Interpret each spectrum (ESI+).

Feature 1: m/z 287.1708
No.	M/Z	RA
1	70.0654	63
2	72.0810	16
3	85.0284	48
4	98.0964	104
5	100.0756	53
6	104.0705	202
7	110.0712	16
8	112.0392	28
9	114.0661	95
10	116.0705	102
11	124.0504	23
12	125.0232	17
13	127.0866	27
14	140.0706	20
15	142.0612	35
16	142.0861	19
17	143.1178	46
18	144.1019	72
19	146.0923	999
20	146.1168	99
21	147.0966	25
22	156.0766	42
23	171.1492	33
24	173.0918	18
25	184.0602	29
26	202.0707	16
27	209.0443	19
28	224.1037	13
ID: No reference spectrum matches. Candidate ion formulas, none certain: C12H23N4O4+ 0.45. Fragments with one fitting formula: 146.0923 C5H12N3O2+, 144.1019 C7H14NO2+, 116.0705 C5H10NO2+, 114.0661 C4H8N3O+, 104.0705 C4H10NO2+, 100.0756 C5H10NO+, 98.0964 C6H12N+, 70.0654 C4H8N+. RT 0.4 min.

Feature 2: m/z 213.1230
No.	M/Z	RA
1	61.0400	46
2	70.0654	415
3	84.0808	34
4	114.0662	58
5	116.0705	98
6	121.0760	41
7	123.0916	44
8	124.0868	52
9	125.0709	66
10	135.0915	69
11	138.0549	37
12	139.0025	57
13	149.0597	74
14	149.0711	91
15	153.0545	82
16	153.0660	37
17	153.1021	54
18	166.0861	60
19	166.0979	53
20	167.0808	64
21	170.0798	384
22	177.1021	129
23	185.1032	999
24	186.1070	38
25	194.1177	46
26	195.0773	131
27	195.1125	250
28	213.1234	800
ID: C10H17N2O3+; most likely C10H16N2O3 as [M+H]+. No structure assigned. RT 0.4 min.

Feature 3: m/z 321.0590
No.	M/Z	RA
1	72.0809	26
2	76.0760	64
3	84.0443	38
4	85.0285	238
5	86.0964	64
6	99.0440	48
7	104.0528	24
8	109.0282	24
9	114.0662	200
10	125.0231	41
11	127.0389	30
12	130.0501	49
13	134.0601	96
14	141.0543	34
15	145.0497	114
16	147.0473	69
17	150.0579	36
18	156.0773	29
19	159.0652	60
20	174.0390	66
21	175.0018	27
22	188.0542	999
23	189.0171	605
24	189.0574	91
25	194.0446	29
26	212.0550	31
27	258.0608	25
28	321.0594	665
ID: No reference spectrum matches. Candidate ion formulas, none certain: C9H14N4O7P+ 0.44. Neutral losses: C5H8O4 to 189.0171. Fragments with one fitting formula: 159.0652 C7H11O4+, 145.0497 C6H9O4+, 114.0662 C4H8N3O+, 86.0964 C5H12N+, 85.0285 C4H5O2+, 76.0760 C3H10NO+. RT 0.4 min.

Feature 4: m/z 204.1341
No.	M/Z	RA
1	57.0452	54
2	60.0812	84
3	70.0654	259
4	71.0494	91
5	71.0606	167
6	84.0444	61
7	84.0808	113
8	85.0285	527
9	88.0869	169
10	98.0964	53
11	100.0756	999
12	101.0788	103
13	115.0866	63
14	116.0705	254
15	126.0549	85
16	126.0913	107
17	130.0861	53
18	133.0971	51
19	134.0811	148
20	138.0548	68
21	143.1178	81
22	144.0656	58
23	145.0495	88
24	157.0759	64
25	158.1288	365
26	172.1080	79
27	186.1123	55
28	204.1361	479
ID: C8H18N3O3+; most likely C8H17N3O3 as [M+H]+. No structure assigned. (p = 0.72). RT 0.4 min.
Peak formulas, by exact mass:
  204.1361: precursor
  172.1080: C7H14N3O2+ loss of CH4O
  158.1288: C7H16N3O+ loss of CH2O2
  144.0656: C6H10NO3+ loss of C2H8N2
  143.1178: C7H15N2O+ loss of CH3NO2
  134.0811: C5H12NO3+ loss of C3H6N2
  133.0971: C5H13N2O2+ loss of C3H5NO
  130.0861: C6H12NO2+ loss of C2H6N2O
  126.0913: C7H12NO+ loss of CH6N2O2
  126.0549: C6H8NO2+ loss of C2H10N2O
  116.0705: C5H10NO2+ loss of C3H8N2O
  115.0866: C5H11N2O+ loss of C3H7NO2
  100.0756: C5H10NO+ loss of C3H8N2O2
  98.0964: C6H12N+ loss of C2H6N2O3
  88.0869: C3H10N3+ loss of C5H8O3
  85.0285: C4H5O2+ loss of C4H13N3O
  84.0808: C5H10N+ loss of C3H8N2O3
  84.0444: C4H6NO+ loss of C4H12N2O2
  71.0606: C3H7N2+ loss of C5H11NO3
  71.0494: C4H7O+ loss of C4H11N3O2
  70.0654: C4H8N+ loss of C4H10N2O3
  60.0812: C3H10N+ loss of C5H8N2O3
  57.0452: C2H5N2+ loss of C6H13NO3

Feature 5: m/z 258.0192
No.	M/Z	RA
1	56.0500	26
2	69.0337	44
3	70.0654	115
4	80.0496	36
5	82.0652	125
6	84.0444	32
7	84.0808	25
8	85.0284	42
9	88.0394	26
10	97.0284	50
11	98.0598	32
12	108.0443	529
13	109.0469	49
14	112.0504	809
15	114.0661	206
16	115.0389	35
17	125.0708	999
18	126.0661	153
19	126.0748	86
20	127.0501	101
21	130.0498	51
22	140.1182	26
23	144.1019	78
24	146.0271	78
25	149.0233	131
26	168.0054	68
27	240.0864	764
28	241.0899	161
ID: The ion is C8H13KNO4S+. This ion alone may not settle the call. RT 0.4 min.

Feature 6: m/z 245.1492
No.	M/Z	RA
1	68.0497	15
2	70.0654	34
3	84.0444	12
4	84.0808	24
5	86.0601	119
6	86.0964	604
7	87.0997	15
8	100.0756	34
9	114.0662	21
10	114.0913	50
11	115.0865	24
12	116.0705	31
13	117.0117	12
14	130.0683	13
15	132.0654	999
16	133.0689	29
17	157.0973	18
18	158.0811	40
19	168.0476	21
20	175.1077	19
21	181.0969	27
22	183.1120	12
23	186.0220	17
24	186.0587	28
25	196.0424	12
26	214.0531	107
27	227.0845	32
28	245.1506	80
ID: Tentatively CC(C)CC(N)C(=O)N1CC(O)CC1C(=O)O or a related isomer (C11H20N2O4, [M+H]+). Likely class: Carboxylic acids and derivatives. (p = 0.68). RT 0.4 min.
Possible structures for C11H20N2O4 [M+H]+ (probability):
  CC(C)CC(N)C(=O)N1CC(O)CC1C(=O)O, p=0.68
  isoleucyl-hydroxyproline, CCC(C)C(N)C(=O)N1CC(O)CC1C(=O)O, p=0.13
  something else, p=0.19
Peak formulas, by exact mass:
  245.1506: precursor
  132.0654: C5H10NO3+ loss of C6H11NO
  114.0913: C6H12NO+ loss of C5H9NO3
  86.0964: C5H12N+ loss of C6H9NO4
  86.0601: C4H8NO+ loss of C7H13NO3

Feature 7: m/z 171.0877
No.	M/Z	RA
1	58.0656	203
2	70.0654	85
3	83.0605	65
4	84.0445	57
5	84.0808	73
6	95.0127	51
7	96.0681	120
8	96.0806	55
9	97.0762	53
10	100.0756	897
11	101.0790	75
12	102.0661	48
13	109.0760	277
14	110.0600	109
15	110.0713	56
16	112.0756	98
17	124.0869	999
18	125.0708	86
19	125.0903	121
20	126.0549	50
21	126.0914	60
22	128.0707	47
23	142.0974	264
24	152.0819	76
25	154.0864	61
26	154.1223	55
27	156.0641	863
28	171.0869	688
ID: The ion is C6H11N4O2+. (p = 0.95). RT 0.4 min.
Peak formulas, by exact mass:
  171.0869: precursor
  156.0641: C5H8N4O2+•
  110.0713: C5H8N3+ loss of CH3NO2
  102.0661: C3H8N3O+ loss of C3H3NO
  100.0756: C5H10NO+ loss of CHN3O
  97.0762: C5H9N2+ loss of CH2N2O2
  84.0808: C5H10N+ loss of CHN3O2
  84.0445: C4H6NO+ loss of C2H5N3O
  83.0605: C4H7N2+ loss of C2H4N2O2
  70.0654: C4H8N+ loss of C2H3N3O2
  58.0656: C3H8N+ loss of C3H3N3O2

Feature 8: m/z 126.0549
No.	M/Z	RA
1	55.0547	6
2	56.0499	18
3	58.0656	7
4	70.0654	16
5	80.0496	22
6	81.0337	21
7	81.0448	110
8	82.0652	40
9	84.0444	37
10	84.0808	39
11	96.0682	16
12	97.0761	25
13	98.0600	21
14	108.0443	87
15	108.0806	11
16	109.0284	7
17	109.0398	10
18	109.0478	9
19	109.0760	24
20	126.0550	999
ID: C6H8NO2+; most likely C6H7NO2 as [M+H]+. No structure assigned. (p = 0.86). RT 0.4 min.
Peak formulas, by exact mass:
  126.0550: precursor
  109.0284: C6H5O2+ loss of NH3
  108.0443: C6H6NO+ loss of H2O
  98.0600: C5H8NO+ loss of CO
  84.0444: C4H6NO+ loss of C2H2O
  82.0652: C5H8N+ loss of CO2
  81.0337: C5H5O+ loss of CH3NO
  80.0496: C5H6N+ loss of CH2O2
  70.0654: C4H8N+ loss of C2O2
  56.0499: C3H6N+ loss of C3H2O2
  55.0547: C4H7+ loss of C2HNO2

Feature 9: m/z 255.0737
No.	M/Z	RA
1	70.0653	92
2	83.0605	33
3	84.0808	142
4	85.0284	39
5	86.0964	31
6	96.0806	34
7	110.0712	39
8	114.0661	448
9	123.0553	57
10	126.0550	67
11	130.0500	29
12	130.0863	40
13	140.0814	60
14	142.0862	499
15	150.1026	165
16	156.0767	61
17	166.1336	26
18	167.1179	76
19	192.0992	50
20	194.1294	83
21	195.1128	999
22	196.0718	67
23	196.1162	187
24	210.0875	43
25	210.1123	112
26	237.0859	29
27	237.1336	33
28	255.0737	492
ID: Best ion formula, uncertain: C9H16KN2O4+. This ion alone may not settle the call. RT 0.4 min.

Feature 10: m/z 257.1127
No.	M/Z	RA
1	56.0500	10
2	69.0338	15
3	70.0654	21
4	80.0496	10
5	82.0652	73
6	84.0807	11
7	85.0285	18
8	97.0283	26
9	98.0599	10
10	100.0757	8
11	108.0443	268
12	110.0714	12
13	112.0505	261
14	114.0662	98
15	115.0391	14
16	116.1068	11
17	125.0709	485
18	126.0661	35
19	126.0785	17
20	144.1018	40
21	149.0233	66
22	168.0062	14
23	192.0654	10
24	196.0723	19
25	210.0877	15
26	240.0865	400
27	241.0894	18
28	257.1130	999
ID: C11H17N2O5+; most likely C11H16N2O5 as [M+H]+. No structure assigned. (p = 0.81). RT 0.4 min.
Possible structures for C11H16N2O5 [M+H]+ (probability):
  1-(beta-Ribofuranosyl)-1,4-dihydronicotinamide, NC(=O)C1=CN(C2OC(CO)C(O)C2O)C=CC1, p=0.45
  something else, p=0.55
Peak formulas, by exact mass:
  257.1130: precursor
  240.0865: C11H14NO5+ loss of NH3
  149.0233: C8H5O3+ loss of C3H12N2O2
  144.1018: C7H14NO2+ loss of C4H3NO3
  125.0709: C6H9N2O+ loss of C5H8O4
  108.0443: C6H6NO+ loss of C5H11NO4
  97.0283: C5H5O2+ loss of C6H12N2O3
  82.0652: C5H8N+ loss of C6H9NO5
  70.0654: C4H8N+ loss of C7H9NO5

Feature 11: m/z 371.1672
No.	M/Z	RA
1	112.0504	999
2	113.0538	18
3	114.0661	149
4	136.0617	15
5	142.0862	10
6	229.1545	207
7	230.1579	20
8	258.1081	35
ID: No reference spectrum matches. Candidate ion formulas, none certain: C14H23N6O6+ 0.42. Fragments with one fitting formula: 114.0661 C4H8N3O+, 112.0504 C4H6N3O+. RT 0.4 min.

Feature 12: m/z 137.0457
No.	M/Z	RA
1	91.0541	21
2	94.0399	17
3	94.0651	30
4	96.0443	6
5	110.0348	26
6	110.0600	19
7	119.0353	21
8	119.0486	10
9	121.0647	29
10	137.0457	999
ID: The ion is C5H5N4O+. RT 0.3 min.

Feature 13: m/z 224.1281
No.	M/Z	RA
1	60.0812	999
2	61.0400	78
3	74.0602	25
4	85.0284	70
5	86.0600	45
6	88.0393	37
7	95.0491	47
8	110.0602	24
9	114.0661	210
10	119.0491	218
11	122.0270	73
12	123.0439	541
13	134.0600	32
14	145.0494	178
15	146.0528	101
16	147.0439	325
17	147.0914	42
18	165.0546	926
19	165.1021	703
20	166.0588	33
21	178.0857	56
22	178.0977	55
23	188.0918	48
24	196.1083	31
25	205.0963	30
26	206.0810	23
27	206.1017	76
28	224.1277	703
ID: [M]+ of C12H18NO3, probably tyrosine betaine, C[N+](C)(C)C(Cc1ccc(O)cc1)C(=O)O. Likely class: Carboxylic acids and derivatives. (p = 0.70). RT 0.4 min.
Possible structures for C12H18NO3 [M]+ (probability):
  tyrosine betaine, C[N+](C)(C)C(Cc1ccc(O)cc1)C(=O)O, p=0.70
  something else, p=0.30
Peak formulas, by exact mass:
  224.1277: precursor
  178.0857: C10H12NO2+ loss of C2H6O
  165.0546: C9H9O3+ from *C(Cc1ccc(O)cc1)C(=O)O
  147.0439: C9H7O2+ loss of C3H11NO
  123.0439: C7H7O2+ loss of C5H11NO
  119.0491: C8H7O+ loss of C4H11NO2
  95.0491: C6H7O+ from *c1ccc(O)cc1
  86.0600: C4H8NO+ loss of C8H10O2
  85.0284: C4H5O2+ loss of C8H13NO
  60.0812: C3H10N+ protonated trimethylamine

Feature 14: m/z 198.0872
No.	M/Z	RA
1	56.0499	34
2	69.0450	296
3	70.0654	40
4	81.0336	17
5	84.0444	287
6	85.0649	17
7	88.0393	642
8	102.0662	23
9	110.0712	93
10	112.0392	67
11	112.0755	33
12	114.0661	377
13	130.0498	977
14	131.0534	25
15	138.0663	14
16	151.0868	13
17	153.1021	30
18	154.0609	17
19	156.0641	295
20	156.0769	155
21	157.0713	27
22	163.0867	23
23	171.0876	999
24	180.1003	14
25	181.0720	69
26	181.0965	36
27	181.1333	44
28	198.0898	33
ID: C8H12N3O3+; most likely C8H11N3O3 as [M+H]+. No structure assigned. Likely class: Carboxylic acids and derivatives. (p = 0.95). RT 0.4 min.
Peak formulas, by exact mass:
  156.0769: C6H10N3O2+ loss of C2H2O
  130.0498: C5H8NO3+ loss of C3H4N2
  114.0661: C4H8N3O+ loss of C4H4O2
  112.0392: C5H6NO2+ loss of C3H6N2O
  110.0712: C5H8N3+ loss of C3H4O3
  88.0393: C3H6NO2+ loss of C5H6N2O
  84.0444: C4H6NO+ loss of C4H6N2O2
  70.0654: C4H8N+ loss of C4H4N2O3
  69.0450: C3H5N2+ loss of C5H7NO3

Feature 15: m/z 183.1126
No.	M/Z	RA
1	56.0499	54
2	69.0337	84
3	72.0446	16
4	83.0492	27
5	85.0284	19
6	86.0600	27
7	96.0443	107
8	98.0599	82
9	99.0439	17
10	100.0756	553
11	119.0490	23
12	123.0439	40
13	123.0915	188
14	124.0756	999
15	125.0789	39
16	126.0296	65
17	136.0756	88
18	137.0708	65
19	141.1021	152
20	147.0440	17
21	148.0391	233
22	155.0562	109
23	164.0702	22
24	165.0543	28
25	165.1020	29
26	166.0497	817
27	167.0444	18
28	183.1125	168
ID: C9H15N2O2+; most likely C9H14N2O2 as [M+H]+. No structure assigned. (p = 0.75). RT 0.4 min.
Peak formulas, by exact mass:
  183.1125: precursor
  141.1021: C7H13N2O+ loss of C2H2O
  137.0708: C7H9N2O+ loss of C2H6O
  136.0756: C8H10NO+ loss of CH5NO
  124.0756: C7H10NO+ loss of C2H5NO
  123.0915: C7H11N2+ loss of C2H4O2
  123.0439: C7H7O2+ loss of C2H8N2
  100.0756: C5H10NO+ loss of C4H5NO
  98.0599: C5H8NO+ loss of C4H7NO
  96.0443: C5H6NO+ loss of C4H9NO
  69.0337: C4H5O+ loss of C5H10N2O
  56.0499: C3H6N+ loss of C6H9NO2

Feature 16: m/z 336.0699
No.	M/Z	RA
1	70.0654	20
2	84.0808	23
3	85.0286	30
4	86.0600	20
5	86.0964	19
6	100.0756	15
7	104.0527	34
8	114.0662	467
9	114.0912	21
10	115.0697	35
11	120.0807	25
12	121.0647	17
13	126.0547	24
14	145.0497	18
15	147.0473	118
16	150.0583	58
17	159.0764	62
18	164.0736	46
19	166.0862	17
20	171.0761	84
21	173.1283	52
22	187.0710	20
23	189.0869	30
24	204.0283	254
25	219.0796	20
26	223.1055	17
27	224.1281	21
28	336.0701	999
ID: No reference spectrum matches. No formula scored well. Neutral losses: C5H8O4 to 204.0283. Fragments with one fitting formula: 171.0761 C7H11N2O3+, 159.0764 C6H11N2O3+, 120.0807 C8H10N+, 114.0662 C4H8N3O+, 85.0286 C4H5O2+. RT 0.4 min.

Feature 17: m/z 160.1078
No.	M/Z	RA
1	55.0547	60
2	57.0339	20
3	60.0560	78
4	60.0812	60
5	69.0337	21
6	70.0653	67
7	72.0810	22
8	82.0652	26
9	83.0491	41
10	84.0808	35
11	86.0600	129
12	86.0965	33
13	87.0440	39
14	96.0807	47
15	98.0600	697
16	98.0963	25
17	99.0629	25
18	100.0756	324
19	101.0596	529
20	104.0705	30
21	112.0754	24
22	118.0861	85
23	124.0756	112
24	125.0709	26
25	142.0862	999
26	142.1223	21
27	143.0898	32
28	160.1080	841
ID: C6H14N3O2+; most likely C6H13N3O2 as [M+H]+. No structure assigned. (p = 0.96). RT 0.4 min.
Possible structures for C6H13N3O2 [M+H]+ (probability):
  delta-guanidinovaleric acid, N=C(N)NCCCCC(=O)O, p=0.14
  something else, p=0.86
Peak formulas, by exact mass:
  160.1080: precursor
  118.0861: C5H12NO2+ loss of CH2N2
  101.0596: C5H9O2+ loss of CH5N3
  100.0756: C5H10NO+ loss of CH4N2O
  98.0600: C5H8NO+ loss of CH6N2O
  86.0600: C4H8NO+ loss of C2H6N2O
  83.0491: C5H7O+ loss of CH7N3O
  70.0653: C4H8N+ loss of C2H6N2O2
  60.0812: C3H10N+ loss of C3H4N2O2
  55.0547: C4H7+ loss of C2H7N3O2

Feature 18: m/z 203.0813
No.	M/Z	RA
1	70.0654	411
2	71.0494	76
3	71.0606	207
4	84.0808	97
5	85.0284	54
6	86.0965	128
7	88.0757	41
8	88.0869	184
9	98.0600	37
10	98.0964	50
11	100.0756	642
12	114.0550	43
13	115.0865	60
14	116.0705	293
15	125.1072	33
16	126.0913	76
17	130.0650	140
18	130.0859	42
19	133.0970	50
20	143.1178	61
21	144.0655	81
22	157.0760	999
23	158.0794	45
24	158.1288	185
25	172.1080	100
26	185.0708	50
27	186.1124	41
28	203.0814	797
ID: The ion is C11H11N2O2+. RT 0.4 min.

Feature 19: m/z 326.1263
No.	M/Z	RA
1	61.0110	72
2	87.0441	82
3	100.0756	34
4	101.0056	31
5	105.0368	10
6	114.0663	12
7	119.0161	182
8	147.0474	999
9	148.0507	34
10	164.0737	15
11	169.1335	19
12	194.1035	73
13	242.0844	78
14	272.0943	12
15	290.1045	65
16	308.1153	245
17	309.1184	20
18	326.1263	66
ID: C12H24NO7S+; most likely C12H23NO7S as [M+H]+. No structure assigned. (p = 0.86). RT 0.4 min.
Peak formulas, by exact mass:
  326.1263: precursor
  308.1153: C12H22NO6S+ loss of H2O
  290.1045: C12H20NO5S+ loss of 2 H2O
  242.0844: C11H16NO3S+ loss of CH8O4
  147.0474: C6H11O2S+ loss of C6H13NO5
  119.0161: C4H7O2S+
  87.0441: C4H7O2+
  61.0110: C2H5S+

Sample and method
Organism or sample type: Homo sapiens
MS platform: Q Exactive
Material: urine
Method: C18 RP-UHPLC, positive mode, Q Exactive
Dataset: IIN - Seed Urine Data
